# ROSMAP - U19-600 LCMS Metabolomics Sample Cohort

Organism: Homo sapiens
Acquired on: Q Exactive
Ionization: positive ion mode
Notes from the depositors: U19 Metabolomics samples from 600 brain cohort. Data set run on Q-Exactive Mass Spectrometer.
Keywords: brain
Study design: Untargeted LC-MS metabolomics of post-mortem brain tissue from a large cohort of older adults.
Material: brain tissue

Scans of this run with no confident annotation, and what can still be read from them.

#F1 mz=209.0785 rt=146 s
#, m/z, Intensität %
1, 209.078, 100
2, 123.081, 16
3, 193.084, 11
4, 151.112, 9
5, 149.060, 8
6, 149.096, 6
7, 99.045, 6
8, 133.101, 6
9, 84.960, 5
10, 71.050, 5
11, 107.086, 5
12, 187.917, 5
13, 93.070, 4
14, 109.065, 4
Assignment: Small ions: 123.081 C8H11O+, 109.065 C7H9O+, 107.086 C8H11+, 99.045 C5H7O2+, 93.070 C7H9+, 71.050 C4H7O+. No confident formula. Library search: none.

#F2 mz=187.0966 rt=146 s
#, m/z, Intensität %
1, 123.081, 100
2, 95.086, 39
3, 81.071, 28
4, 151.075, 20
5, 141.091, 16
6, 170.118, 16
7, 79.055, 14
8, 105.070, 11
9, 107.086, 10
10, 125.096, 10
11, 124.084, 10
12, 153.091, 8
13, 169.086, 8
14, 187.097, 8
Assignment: Likely formula C9H14O4 ([M+H]+, ion C9H15O4+).
Peak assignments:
  187.097 precursor
  169.086 C9H13O3+ (H2O lost)
  151.075 C9H11O2+ (2 H2O lost)
  141.091 C8H13O2+ (CH2O2 lost)
  125.096 C8H13O+ (CH2O3 lost)
  123.081 C8H11O+ (CH2O2 + H2O lost)
  107.086 C8H11+ (CH4O4 lost)
  105.070 C8H9+ (CH6O4 lost)
  95.086 C7H11+ (C2H4O4 lost)
  81.071 C6H9+ (C3H6O4 lost)
  79.055 C6H7+ (C3H8O4 lost)

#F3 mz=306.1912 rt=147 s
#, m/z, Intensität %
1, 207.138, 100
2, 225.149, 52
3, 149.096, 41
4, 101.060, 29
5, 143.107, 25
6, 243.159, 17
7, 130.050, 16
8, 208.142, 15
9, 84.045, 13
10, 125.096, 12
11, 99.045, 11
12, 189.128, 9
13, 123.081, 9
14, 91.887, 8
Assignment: Likely formula C14H24O6 ([M+NH4]+, ion C14H28NO6+).
Peak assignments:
  243.159 C13H23O4+ (CH5NO2 lost)
  225.149 C13H21O3+ (CH7NO3 lost)
  207.138 C13H19O2+ (CH9NO4 lost)
  189.128 C13H17O+ (CH11NO5 lost)
  149.096 C10H13O+ (C4H15NO5 lost)
  143.107 C8H15O2+ (C6H13NO4 lost)
  125.096 C8H13O+ (C6H15NO5 lost)
  123.081 C8H11O+ (C6H17NO5 lost)
  101.060 C5H9O2+
  99.045 C5H7O2+

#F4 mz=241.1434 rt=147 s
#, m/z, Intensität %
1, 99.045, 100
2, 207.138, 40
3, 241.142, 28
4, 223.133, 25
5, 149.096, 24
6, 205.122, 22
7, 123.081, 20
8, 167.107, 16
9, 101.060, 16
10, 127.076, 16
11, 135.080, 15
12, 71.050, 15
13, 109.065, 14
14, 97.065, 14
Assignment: Likely formula C13H20O4 ([M+H]+, ion C13H21O4+).
Peak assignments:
  241.142 precursor
  223.133 C13H19O3+ (H2O lost)
  205.122 C13H17O2+ (2 H2O lost)
  167.107 C10H15O2+ (C3H6O2 lost)
  149.096 C10H13O+ (C3H8O3 lost)
  135.080 C9H11O+ (C4H10O3 lost)
  127.076 C7H11O2+ (C6H10O2 lost)
  123.081 C8H11O+ (C5H10O3 lost)
  109.065 C7H9O+ (C6H12O3 lost)
  101.060 C5H9O2+ (C8H12O2 lost)
  99.045 C5H7O2+ (C8H14O2 lost)
  97.065 C6H9O+ (C7H12O3 lost)
  71.050 C4H7O+ (C9H14O3 lost)

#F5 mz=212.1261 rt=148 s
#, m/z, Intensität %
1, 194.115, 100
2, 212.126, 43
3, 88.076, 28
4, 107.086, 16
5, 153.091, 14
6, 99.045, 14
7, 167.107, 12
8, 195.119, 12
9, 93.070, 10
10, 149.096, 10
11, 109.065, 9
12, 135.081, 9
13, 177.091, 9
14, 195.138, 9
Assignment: Mass differences fit H2O to 194.115. Small ions: 88.076 C4H10NO+. Ranked ion formulas (unconfirmed): C9H19NNaO3+ 0.15. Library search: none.

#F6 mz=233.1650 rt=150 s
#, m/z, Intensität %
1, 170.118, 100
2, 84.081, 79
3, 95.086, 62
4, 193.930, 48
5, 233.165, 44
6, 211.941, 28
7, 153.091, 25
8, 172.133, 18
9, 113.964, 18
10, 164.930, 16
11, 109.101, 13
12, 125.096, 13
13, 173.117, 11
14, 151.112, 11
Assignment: Ion formula probably C14H21N2O+. Some main peaks are unassigned, so the spectrum may be mixed.

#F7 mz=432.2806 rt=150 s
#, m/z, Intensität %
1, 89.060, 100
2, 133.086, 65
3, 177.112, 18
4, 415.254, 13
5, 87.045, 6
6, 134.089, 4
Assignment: [M+NH4]+ of C18H38O10, probably Nonaethylene glycol, OCCOCCOCCOCCOCCOCCOCCOCCOCCO. Class: Organooxygen compounds.
Candidates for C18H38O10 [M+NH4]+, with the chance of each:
  0.88 Nonaethylene glycol, OCCOCCOCCOCCOCCOCCOCCOCCOCCO
  0.12 none of these
Peak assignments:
  177.112 C8H17O4+
  133.086 C6H13O3+
  89.060 C4H9O2+
  87.045 C4H7O2+

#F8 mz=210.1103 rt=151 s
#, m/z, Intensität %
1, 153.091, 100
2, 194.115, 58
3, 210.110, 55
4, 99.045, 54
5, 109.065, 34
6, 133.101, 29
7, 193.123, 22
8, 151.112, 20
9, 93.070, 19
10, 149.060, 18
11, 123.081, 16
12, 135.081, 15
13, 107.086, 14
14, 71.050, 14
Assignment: Ion formula probably C9H17NNaO3+. Another ion of the same compound would help confirm this.
Peak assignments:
  210.110 precursor
  153.091 C9H13O2+ (H4NNaO lost)
  135.081 C9H11O+ (H6NNaO2 lost)
  123.081 C8H11O+ (CH6NNaO2 lost)
  109.065 C7H9O+ (C2H8NNaO2 lost)
  107.086 C8H11+ (CH6NNaO3 lost)
  99.045 C5H7O2+ (C4H10NNaO lost)
  93.070 C7H9+ (C2H8NNaO3 lost)
  71.050 C4H7O+ (C5H10NNaO2 lost)

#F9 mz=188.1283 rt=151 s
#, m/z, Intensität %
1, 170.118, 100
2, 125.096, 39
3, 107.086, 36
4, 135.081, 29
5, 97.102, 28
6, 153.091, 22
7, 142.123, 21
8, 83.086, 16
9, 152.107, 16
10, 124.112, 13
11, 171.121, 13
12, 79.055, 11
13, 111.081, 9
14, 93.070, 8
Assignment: Tentatively 9-amino-9-oxononanoic acid, NC(=O)CCCCCCCC(=O)O (C9H17NO3, [M+H]+). Class: Fatty Acyls.
Candidates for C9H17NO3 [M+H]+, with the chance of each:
  0.52 9-amino-9-oxononanoic acid, NC(=O)CCCCCCCC(=O)O
  0.07 8-amino-7-oxononanoic acid, CC(N)C(=O)CCCCCC(=O)O
  0.05 8-amino-2-methyl-8-oxooctanoic acid, CC(CCCCCC(N)=O)C(=O)O
  0.36 none of these
Peak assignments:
  170.118 C9H16NO2+ (H2O lost)
  153.091 C9H13O2+ (H2O + NH3 lost)
  152.107 C9H14NO+ (2 H2O lost)
  142.123 C8H16NO+ (CH2O2 lost)
  135.081 C9H11O+ (2 H2O + NH3 lost)
  125.096 C8H13O+ (CH5NO2 lost)
  124.112 C8H14N+ (CH2O2 + H2O lost)
  111.081 C7H11O+ (C2H7NO2 lost)
  107.086 C8H11+ (CH7NO3 lost)
  97.102 C7H13+ (C2H5NO3 lost)
  93.070 C7H9+ (C2H9NO3 lost)
  83.086 C6H11+ (C3H7NO3 lost)
  79.055 C6H7+ (C3H11NO3 lost)

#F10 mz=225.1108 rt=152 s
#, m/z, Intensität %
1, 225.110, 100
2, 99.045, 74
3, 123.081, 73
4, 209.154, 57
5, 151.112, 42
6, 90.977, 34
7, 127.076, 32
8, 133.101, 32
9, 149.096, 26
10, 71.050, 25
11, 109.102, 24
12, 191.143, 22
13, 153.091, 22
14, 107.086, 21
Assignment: Mass differences fit C2H2O3 to 151.112. Small ions: 151.112 C10H15O+, 133.101 C10H13+, 127.076 C7H11O2+, 123.081 C8H11O+, 109.102 C8H13+, 107.086 C8H11+, 99.045 C5H7O2+. No confident formula. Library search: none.

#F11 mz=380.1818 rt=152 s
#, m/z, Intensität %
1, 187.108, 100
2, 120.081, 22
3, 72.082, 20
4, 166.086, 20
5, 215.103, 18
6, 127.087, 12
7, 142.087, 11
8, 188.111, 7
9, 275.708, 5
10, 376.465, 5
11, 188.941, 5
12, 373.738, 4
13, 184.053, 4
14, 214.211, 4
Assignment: Tentatively Asp-Val-Phe, CC(C)C(NC(=O)C(N)CC(=O)O)C(=O)NC(Cc1ccccc1)C(=O)O or a related isomer (C18H25N3O6, [M+H]+). Class: Polypeptides.
Candidates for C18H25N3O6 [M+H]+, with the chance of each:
  0.65 Asp-Val-Phe, CC(C)C(NC(=O)C(N)CC(=O)O)C(=O)NC(Cc1ccccc1)C(=O)O
  0.35 none of these
Peak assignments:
  215.103 C9H15N2O4+ (C9H11NO2 lost)
  187.108 C8H15N2O3+ (C10H11NO3 lost)
  166.086 C9H12NO2+
  142.087 C7H12NO2+
  127.087 C6H11N2O+
  120.081 C8H10N+
  72.082 C4H10N+

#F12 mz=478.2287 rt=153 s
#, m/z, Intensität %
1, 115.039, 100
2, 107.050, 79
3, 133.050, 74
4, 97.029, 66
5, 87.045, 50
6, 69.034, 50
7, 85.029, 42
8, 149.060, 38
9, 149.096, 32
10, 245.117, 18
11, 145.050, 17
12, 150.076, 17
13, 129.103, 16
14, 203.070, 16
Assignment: [M+NH4]+ of C21H32O11; probably CC(CCc1ccc(O)cc1)OC1OC(COC2OCC(O)(CO)C2O)C(O)C(O)C1O or a near isomer. Class: Fatty Acyls.
Candidates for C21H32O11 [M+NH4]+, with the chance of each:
  0.23 CC(CCc1ccc(O)cc1)OC1OC(COC2OCC(O)(CO)C2O)C(O)C(O)C1O
  0.03 CC(CCc1ccc(O)cc1)OC1OC(COC2OCC(O)C(O)C2O)C(O)C(O)C1O
  0.03 CC(CCc1ccc(O)cc1)OC1OC(COC2OC(CO)C(O)C2O)C(O)C(O)C1O
  0.71 none of these
Peak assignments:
  245.117 C15H17O3+
  203.070 C12H11O3+
  150.076 C5H12NO4+
  149.096 C10H13O+
  149.060 C9H9O2+
  145.050 C6H9O4+
  133.050 C5H9O4+
  115.039 C5H7O3+
  107.050 C7H7O+
  97.029 C5H5O2+
  87.045 C4H7O2+
  85.029 C4H5O2+
  69.034 C4H5O+

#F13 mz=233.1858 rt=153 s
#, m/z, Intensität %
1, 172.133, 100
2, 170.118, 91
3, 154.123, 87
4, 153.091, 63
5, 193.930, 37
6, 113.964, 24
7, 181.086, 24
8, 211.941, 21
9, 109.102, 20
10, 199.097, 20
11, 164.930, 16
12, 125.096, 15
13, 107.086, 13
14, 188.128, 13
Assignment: Ion formula probably C11H25N2O3+. Another ion of the same compound would help confirm this.
Peak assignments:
  188.128 C9H18NO3+ (C2H7N lost)
  172.133 C9H18NO2+ (C2H7NO lost)
  170.118 C9H16NO2+ (C2H9NO lost)
  154.123 C9H16NO+ (C2H9NO2 lost)
  125.096 C8H13O+ (C3H12N2O2 lost)
  109.102 C8H13+ (C3H12N2O3 lost)
  107.086 C8H11+ (C3H14N2O3 lost)

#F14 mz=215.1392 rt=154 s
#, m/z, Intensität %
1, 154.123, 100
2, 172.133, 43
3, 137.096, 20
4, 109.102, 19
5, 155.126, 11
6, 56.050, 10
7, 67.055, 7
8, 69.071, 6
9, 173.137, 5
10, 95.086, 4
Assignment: [M+H]+ of C10H18N2O3, probably Dethiobiotin, CC1NC(=O)NC1CCCCCC(=O)O.
Candidates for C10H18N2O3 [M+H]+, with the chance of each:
  0.78 Dethiobiotin, CC1NC(=O)NC1CCCCCC(=O)O
  0.22 none of these
Peak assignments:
  172.133 C9H18NO2+ (HNCO lost)
  154.123 C9H16NO+ (CH3NO2 lost)
  137.096 C9H13O+ (CH6N2O2 lost)
  109.102 C8H13+ (C2H6N2O3 lost)
  95.086 C7H11+ (C3H8N2O3 lost)
  69.071 C5H9+ (C5H10N2O3 lost)
  67.055 C5H7+ (C5H12N2O3 lost)
  56.050 C3H6N+ (C7H13NO3 lost)

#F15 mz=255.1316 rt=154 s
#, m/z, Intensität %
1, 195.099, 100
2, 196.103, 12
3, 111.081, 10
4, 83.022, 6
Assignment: Small ions: 111.081 C7H11O+. Ranked ion formulas (unconfirmed): C10H20N2NaO4+ 0.12. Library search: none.
